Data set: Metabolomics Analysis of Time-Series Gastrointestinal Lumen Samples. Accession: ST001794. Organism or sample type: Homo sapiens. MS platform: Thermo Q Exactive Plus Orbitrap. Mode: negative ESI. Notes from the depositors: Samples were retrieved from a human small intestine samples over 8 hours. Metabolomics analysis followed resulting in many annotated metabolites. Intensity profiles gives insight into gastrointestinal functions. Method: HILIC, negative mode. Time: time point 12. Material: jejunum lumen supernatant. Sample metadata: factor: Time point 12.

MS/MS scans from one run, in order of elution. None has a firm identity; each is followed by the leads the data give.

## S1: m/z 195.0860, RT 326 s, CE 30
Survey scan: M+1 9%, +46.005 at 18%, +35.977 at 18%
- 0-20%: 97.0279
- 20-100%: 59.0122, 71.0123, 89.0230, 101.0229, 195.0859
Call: Ion C7H15O6-, likely [M-H]- of C7H16O6; structure open. This ion alone may not settle the call. (p = 0.87).
Fragment ions: m/z 71.0123 C3H3O2- | m/z 89.0230 C3H5O3- | m/z 97.0279 C5H5O2- | m/z 101.0229 C4H5O3- | m/z 195.0859 C7H15O6- precursor

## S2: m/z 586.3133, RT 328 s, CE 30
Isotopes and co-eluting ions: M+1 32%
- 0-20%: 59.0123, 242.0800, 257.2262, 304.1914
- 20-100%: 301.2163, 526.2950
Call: Tentative composition C27H50NNaO9P-. This ion alone may not settle the call.

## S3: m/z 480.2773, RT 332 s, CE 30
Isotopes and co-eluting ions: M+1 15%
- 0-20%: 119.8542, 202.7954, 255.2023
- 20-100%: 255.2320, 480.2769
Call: Tentative composition C26H42NO5S-. This ion alone may not settle the call.

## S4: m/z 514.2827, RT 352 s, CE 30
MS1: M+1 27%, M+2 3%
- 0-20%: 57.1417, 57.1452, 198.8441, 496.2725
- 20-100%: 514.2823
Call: Tentative composition C26H44NO7S-. A better scan would help confirm this.

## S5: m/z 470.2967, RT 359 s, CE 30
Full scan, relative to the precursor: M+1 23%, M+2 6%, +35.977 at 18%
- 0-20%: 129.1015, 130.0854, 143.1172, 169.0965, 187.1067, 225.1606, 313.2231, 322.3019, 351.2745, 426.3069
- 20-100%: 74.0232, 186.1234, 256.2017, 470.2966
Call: Fragments with one fitting formula: 169.0965 C8H13N2O2-. Ranked ion formulas (unconfirmed): C22H40N5O6- 0.11.

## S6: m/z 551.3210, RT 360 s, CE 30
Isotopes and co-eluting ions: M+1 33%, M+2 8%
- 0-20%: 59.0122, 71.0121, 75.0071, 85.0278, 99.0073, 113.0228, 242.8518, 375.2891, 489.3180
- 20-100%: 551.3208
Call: Fragments with one fitting formula: 113.0228 C5H5O3-, 99.0073 C4H3O3-. Often a marker: 113.0228 (hexuronic acid or hexose fragment); isomers are possible.

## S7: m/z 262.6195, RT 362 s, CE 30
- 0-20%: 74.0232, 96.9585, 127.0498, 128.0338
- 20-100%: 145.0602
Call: No annotation. The spectrum may be mixed.

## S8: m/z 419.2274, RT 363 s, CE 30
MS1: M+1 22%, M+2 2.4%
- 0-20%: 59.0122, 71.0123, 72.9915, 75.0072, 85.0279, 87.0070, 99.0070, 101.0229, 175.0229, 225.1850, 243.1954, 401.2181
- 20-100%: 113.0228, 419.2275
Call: Mass differences fit C6H8O6 to 243.1954. Fragments with one fitting formula: 113.0228 C5H5O3-, 101.0229 C4H5O3-, 85.0279 C4H5O2-. Often a marker: 113.0228 (hexuronic acid or hexose fragment); isomers are possible.

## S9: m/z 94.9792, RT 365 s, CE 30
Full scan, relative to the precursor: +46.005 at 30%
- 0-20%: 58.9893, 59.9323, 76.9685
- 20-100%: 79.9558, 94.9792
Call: Likely inorganic or metal-containing ion. (p = 0.65)

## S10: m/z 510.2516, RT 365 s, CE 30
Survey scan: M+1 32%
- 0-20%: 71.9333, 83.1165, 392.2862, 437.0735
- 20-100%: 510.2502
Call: Tentative composition C26H40NO7S-. This ion alone may not settle the call.

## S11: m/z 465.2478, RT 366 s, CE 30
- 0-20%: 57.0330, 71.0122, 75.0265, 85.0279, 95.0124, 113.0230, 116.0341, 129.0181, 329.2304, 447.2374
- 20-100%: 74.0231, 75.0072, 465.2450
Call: The ion is C25H37O8-. The spectrum may be mixed.

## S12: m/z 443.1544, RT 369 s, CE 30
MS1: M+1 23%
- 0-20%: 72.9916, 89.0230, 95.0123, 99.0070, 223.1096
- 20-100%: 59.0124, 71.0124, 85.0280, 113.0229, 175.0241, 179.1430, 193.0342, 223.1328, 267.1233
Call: Ion C20H27O11-, likely [M-H]- of C20H28O11; structure open. (p = 0.96).
Fragment ions: m/z 59.0124 C2H3O2- | m/z 71.0124 C3H3O2- | m/z 72.9916 C2HO3- | m/z 85.0280 C4H5O2- | m/z 89.0230 C3H5O3- | m/z 95.0123 C5H3O2- | m/z 99.0070 C4H3O3- | m/z 113.0229 C5H5O3- | m/z 179.1430 C12H19O- | m/z 193.0342 C6H9O7- | m/z 223.1096 C16H15O-
Structure candidates for C20H28O11 [M-H]-, most likely first: 10% CC12CCC(C(=O)OC3OC(C(=O)O)C(O)C(O)C3O)C(CCC(=O)O)C1CCC2=O | 3% CCCCCc1oc(CCC(=O)OC2OC(C(=O)O)C(O)C(O)C2O)c(C(=O)O)c1C (in silico) | 87% not listed

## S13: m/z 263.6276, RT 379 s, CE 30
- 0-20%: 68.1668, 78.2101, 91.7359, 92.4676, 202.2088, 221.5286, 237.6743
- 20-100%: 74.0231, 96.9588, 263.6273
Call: Likely multiply charged ion. This ion alone may not settle the call. (p = 0.90)

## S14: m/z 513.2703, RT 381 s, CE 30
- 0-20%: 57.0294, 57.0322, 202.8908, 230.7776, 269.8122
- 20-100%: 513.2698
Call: Tentative composition C26H42NO7S-. What was isolated is the M+1 isotope of that ion.

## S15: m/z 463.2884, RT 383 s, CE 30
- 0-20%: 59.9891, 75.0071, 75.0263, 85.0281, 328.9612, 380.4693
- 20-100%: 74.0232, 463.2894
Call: Tentative composition C26H40NO6-. What was isolated is the M+1 isotope of that ion. (p = 0.77)
